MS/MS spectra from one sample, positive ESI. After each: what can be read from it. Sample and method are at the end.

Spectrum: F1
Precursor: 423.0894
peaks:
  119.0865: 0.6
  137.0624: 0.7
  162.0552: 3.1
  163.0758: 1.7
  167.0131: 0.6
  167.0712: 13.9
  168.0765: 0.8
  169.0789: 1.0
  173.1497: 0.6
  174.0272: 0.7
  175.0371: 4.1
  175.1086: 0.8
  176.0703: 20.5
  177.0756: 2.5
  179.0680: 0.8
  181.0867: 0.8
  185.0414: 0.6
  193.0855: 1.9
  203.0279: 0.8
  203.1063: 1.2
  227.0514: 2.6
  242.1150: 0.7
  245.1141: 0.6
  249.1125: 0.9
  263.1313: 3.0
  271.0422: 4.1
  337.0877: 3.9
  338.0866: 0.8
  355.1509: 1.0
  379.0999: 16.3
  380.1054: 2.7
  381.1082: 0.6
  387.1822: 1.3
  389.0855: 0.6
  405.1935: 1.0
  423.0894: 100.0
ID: Likely formula C17H20O11 ([M+Na]+, ion C17H20NaO11+). Retention 2.3 min.

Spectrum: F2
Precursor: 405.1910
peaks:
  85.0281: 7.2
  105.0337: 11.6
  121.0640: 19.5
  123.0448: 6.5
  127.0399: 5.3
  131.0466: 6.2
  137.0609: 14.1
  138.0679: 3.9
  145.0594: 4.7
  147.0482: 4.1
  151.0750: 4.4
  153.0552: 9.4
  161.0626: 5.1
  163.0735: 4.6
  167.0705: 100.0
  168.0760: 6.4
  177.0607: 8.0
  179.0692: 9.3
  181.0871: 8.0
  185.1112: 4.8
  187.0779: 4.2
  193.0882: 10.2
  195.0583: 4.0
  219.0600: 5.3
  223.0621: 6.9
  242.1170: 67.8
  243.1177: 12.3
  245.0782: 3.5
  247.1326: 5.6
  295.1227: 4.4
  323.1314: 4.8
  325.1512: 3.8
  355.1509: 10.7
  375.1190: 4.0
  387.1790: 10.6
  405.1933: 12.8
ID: Likely formula C22H28O7 ([M+H]+, ion C22H29O7+). Estimated probability 0.81. Retention 2.4 min.
Fragment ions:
85.0281 = C4H5O2+
105.0337 = C7H5O+
121.0640 = C8H9O+
123.0448 = C7H7O2+
151.0750 = C9H11O2+
153.0552 = C8H9O3+
167.0705 = C9H11O3+
179.0692 = C10H11O3+
247.1326 = C15H19O3+ (loss of C7H10O4)
387.1790 = C22H27O6+ (loss of H2O)
405.1933 = C22H29O7+ (precursor)

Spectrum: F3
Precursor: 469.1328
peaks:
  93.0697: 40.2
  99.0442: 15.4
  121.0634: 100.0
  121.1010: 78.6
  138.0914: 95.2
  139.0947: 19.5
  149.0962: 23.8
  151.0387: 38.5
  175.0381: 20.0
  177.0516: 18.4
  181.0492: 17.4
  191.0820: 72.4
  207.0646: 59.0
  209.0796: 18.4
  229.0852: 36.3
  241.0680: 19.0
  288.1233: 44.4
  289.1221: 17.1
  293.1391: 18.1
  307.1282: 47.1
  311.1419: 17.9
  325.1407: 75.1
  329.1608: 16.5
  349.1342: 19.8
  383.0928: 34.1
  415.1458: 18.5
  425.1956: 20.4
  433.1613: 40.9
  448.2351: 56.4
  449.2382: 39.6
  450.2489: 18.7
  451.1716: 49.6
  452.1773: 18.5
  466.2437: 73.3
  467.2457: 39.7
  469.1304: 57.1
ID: Tentative composition C19H26NaO12+. This scan alone may not settle the call. Retention 2.3 min.

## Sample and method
Source: Citrus sinensis
Mass spectrometer: maXis 4G
Study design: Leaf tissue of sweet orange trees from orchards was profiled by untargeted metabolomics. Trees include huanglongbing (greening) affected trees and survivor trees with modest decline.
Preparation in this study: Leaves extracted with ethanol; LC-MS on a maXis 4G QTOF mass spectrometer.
Material: leaf
Method: maXis 4G LC-MS
Extract: ethanol
Study: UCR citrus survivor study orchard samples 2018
